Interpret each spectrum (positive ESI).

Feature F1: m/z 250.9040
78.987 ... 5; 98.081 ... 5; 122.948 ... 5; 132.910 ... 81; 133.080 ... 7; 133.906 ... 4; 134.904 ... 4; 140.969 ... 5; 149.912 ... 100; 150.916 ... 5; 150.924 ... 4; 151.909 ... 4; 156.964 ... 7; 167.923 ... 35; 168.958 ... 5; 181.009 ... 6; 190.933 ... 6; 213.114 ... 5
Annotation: Likely inorganic or metal-containing ion. Eluted at 0.1 min.

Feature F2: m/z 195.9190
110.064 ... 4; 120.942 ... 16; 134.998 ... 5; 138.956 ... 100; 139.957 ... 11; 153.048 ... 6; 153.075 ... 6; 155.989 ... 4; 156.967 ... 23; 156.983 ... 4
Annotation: Likely inorganic or metal-containing ion. Eluted at 0.2 min.

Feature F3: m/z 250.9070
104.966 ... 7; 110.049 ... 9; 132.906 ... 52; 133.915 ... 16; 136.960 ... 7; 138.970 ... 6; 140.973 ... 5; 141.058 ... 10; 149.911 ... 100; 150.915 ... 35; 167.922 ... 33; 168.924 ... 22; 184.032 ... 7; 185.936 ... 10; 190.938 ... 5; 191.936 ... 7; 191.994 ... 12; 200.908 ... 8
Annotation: Likely inorganic or metal-containing ion. Eluted at 0.2 min.

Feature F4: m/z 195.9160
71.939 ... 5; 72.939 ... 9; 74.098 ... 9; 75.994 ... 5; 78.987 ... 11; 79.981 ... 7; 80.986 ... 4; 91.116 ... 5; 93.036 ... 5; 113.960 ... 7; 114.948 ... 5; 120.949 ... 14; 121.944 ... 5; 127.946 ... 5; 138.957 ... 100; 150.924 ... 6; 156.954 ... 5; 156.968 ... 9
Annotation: Likely inorganic or metal-containing ion. Eluted at 0.2 min.

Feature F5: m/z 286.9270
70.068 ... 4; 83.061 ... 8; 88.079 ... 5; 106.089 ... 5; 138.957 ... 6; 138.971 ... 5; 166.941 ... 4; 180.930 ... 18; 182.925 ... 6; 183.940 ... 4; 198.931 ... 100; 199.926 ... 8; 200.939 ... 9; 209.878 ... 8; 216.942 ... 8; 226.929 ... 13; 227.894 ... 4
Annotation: Likely inorganic or metal-containing ion. A better scan would help confirm this. Eluted at 0.3 min.

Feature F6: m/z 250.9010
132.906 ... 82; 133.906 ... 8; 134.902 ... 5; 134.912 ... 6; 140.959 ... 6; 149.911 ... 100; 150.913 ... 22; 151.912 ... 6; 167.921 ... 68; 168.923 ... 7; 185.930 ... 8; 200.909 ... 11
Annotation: Likely inorganic or metal-containing ion. Eluted at 0.5 min.

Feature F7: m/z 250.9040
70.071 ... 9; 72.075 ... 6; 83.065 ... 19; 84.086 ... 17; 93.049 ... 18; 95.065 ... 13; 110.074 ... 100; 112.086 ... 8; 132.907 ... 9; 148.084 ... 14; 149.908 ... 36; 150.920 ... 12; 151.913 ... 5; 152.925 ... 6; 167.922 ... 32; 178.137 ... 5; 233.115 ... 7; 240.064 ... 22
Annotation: Likely inorganic or metal-containing ion. A better scan would help confirm this. Eluted at 0.6 min.

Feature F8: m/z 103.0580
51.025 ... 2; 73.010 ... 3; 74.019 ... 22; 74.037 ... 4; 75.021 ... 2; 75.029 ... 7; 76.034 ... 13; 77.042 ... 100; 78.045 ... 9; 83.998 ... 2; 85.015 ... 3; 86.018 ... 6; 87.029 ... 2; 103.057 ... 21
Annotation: Likely formula C5H10S ([M+H]+, ion C5H11S+). Eluted at 0.8 min.
Possible structures for C5H10S [M+H]+ (probability): Cyclopentanethiol, SC1CCCC1, p=0.22; C#CS(C)(C)C, p=0.03; not listed, p=0.75
Assigned peaks: 103.057 = C5H11S+ precursor; 77.042 = C3H9S+ loss of C2H2
